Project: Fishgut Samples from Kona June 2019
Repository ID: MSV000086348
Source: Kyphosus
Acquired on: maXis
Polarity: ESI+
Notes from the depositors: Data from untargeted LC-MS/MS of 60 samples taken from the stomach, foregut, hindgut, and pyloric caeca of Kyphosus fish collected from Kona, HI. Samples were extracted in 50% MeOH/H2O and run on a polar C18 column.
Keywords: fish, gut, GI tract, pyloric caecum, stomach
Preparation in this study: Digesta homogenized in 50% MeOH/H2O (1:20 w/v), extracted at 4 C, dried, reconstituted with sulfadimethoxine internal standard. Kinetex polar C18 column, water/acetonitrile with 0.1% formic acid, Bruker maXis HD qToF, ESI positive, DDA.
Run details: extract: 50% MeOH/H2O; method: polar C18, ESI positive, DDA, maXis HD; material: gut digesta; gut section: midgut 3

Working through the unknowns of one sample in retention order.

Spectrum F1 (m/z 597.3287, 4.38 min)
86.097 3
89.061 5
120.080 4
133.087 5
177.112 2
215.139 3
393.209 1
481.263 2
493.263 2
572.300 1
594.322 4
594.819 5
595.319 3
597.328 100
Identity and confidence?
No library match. No formula scored well. Low-mass fragments fit 133.087 C6H13O3+. Possible markers: 133.087 (polyethylene glycol unit).

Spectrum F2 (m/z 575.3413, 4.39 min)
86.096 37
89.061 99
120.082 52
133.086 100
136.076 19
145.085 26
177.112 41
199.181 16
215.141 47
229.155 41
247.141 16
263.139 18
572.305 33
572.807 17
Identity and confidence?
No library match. No formula scored well. Low-mass fragments fit 136.076 C8H10NO+, 133.086 C6H13O3+, 89.061 C4H9O2+. Possible markers: 136.076 (tyrosine immonium), 133.086 (polyethylene glycol unit), 89.061 (polyethylene glycol unit).

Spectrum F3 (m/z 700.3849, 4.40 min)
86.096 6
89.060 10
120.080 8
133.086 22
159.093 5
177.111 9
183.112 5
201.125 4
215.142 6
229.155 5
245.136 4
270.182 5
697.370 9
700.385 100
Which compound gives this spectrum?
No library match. No formula scored well. Low-mass fragments fit 159.093 C10H11N2+, 133.086 C6H13O3+, 89.060 C4H9O2+, 86.096 C5H12N+. Possible markers: 159.093 (tryptophan immonium), 133.086 (polyethylene glycol unit), 89.060 (polyethylene glycol unit).

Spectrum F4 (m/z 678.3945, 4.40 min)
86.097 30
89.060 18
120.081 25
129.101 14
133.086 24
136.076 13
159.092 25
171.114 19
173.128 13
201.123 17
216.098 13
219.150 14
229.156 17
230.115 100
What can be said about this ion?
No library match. No formula scored well. Low-mass fragments fit 159.092 C10H11N2+, 136.076 C8H10NO+, 133.086 C6H13O3+, 89.060 C4H9O2+. Possible markers: 159.092 (tryptophan immonium), 133.086 (polyethylene glycol unit), 89.060 (polyethylene glycol unit).

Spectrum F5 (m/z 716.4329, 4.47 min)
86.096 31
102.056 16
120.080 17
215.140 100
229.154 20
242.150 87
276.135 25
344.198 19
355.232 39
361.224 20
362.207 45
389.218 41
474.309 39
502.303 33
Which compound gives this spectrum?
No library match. No formula scored well. Low-mass fragments fit 102.056 C4H8NO2+, 86.096 C5H12N+. Possible markers: 86.096 (leucine or isoleucine immonium).

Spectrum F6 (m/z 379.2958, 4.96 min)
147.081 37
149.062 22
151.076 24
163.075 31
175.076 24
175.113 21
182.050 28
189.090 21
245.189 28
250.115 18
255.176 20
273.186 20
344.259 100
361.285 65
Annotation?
Ion formula probably C22H39N2O3+.
Peaks:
- m/z 147.081 C10H11O+
- m/z 151.076 C9H11O2+
- m/z 163.075 C10H11O2+
- m/z 175.076 C11H11O2+
- m/z 175.113 C12H15O+
- m/z 344.259 C22H34NO2+
- m/z 361.285 C22H37N2O2+

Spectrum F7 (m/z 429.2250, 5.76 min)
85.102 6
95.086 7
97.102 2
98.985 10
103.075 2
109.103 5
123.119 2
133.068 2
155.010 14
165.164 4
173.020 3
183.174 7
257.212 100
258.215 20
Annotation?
Tentatively the lipid LPG 12:0 (C18H37O9P, [M+H]+).
Peaks:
- m/z 85.102 C6H13+
- m/z 95.086 C7H11+
- m/z 98.985 H4O4P+
- m/z 155.010 C3H8O5P+
- m/z 183.174 C12H23O+
- m/z 257.212 C15H29O3+

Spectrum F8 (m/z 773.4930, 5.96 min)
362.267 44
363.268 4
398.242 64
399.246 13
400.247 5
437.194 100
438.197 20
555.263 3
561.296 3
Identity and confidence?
Ion formula probably C42H66N6NaO6+. This ion alone may not settle the call.

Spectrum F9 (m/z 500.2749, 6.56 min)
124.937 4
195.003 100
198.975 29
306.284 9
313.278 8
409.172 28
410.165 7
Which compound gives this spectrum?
Tentatively GP-NAE 18:2, CCCCCC=CCC=CCCCCCCCC(=O)NCCOP(=O)(O)OCC(O)CO or a related isomer (C23H44NO7P, [M+Na]+). Class: Glycerophospholipids.
Peaks:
- m/z 195.003 C3H9NaO6P+
Structure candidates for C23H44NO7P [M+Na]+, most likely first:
- GP-NAE 18:2, CCCCCC=CCC=CCCCCCCCC(=O)NCCOP(=O)(O)OCC(O)CO 0.53
- CCCCCC=CCC=CCCCCCCCC(=O)C(CN)OP(=O)(O)OCC(O)CO 0.04
- something else 0.43

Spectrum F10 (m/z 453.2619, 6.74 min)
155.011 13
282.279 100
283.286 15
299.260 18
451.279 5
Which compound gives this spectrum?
The ion is C21H42O8P+. This ion alone may not settle the call. Some main peaks are unassigned, so the spectrum may be mixed.

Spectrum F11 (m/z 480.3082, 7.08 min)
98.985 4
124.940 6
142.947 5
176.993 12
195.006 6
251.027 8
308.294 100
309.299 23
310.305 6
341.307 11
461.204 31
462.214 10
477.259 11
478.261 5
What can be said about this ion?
The ion is C23H47NO7P+.

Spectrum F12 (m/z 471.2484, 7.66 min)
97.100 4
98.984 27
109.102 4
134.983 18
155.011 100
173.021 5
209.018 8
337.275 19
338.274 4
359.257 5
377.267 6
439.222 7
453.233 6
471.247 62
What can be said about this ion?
Tentatively CCCCCC=CCC=CCCCCCCCC(=O)OCC(O)COP(=O)(O)OC or a related isomer (C22H41O7P, [M+Na]+). Class: Glycerophospholipids.
Peaks:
- m/z 134.983 CH5NaO4P+
- m/z 337.275 C21H37O3+
- m/z 359.257 C21H36NaO3+
- m/z 377.267 C21H38NaO4+
- m/z 439.222 C21H37NaO6P+
- m/z 471.247 precursor
Structure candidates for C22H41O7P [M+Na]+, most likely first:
- CCCCCC=CCC=CCCCCCCCC(=O)OCC(O)COP(=O)(O)OC 0.61
- CCCCCC=CCC=CCCCCCCCC(=O)OC(CO)COP(=O)(O)OC (in silico) 0.04
- something else 0.35

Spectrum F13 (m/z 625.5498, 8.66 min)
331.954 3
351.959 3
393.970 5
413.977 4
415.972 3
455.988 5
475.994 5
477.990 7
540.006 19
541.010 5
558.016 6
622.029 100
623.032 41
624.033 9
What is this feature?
The ion is C37H73N2O5+. Some main peaks are unassigned, so the spectrum may be mixed.

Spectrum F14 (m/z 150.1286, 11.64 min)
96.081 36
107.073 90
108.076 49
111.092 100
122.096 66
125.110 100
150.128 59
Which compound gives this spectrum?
The ion is C10H16N+.

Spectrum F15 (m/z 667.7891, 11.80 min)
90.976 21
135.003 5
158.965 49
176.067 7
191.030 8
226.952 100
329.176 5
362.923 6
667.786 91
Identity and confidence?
Likely inorganic or metal-containing ion.
